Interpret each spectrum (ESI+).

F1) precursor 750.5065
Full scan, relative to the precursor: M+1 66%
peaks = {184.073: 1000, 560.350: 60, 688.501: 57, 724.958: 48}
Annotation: C42H73NO8P+; most likely C42H72NO8P as [M+H]+. No structure assigned. Likely class: Glycerophospholipids. RT = 6.5 min Collision energy 30.
Peak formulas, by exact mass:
- 560.350 C32H51NO5P+
- 184.073 C5H15NO4P+

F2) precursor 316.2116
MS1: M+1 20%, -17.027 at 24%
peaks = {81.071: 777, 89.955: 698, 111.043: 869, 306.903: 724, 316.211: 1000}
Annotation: Ion formula probably C16H30NO5+. This scan alone may not settle the call. RT = 6.5 min Collision energy 30.

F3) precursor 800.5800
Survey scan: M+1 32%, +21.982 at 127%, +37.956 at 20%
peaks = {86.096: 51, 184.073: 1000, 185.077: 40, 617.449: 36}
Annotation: Ion formula probably C44H83NO9P+. Likely class: Glycerophospholipids. RT = 6.5 min Collision energy 30.
Peak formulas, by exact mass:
- 184.073 C5H15NO4P+
- 86.096 C5H12N+

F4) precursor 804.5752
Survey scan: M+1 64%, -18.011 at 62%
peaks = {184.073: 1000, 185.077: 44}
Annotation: Ion formula probably C43H83NO10P+. RT = 6.5 min Collision energy 30.
Peak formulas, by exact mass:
- 184.073 C5H15NO4P+

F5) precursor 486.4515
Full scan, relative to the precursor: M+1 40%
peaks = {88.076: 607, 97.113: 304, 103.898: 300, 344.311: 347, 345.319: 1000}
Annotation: Ion formula probably C29H60NO4+. This scan alone may not settle the call. Much of the strong signal is not assigned to this ion. RT = 6.5 min Collision energy 30.

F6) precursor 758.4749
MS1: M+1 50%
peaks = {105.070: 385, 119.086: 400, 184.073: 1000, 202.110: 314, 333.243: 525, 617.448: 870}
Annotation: Ion formula probably C43H69NO8P+. RT = 6.5 min Collision energy 30.
Peak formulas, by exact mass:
- 184.073 C5H15NO4P+
- 119.086 C9H11+
- 105.070 C8H9+

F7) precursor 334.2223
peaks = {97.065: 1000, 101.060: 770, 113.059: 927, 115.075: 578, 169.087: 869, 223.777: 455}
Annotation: C16H32NO6+; most likely C16H28O6 as [M+NH4]+. No structure assigned. The spectrum may be mixed. RT = 6.5 min Collision energy 30.
Peak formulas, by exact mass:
- 115.075 C6H11O2+
- 113.059 C6H9O2+
- 101.060 C5H9O2+
- 97.065 C6H9O+

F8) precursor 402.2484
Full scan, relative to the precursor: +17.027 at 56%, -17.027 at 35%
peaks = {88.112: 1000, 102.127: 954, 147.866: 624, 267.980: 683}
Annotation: Ion formula probably C20H36NO7+. This ion alone may not settle the call. RT = 6.5 min Collision energy 30.
Peak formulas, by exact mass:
- 102.127 C6H16N+
- 88.112 C5H14N+

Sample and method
Organism: Caenorhabditis elegans
Acquired on: Thermo Orbitrap ID-X Tribrid
Material: whole worms (day 1 adults)
Medium: NGM plates with OP50, 51 mM NaCl
Time: day 1 adult
Genotype: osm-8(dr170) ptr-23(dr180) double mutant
Method: positive mode lipidomics, C18
Sample: sample source: C.Elegans tissue
Title: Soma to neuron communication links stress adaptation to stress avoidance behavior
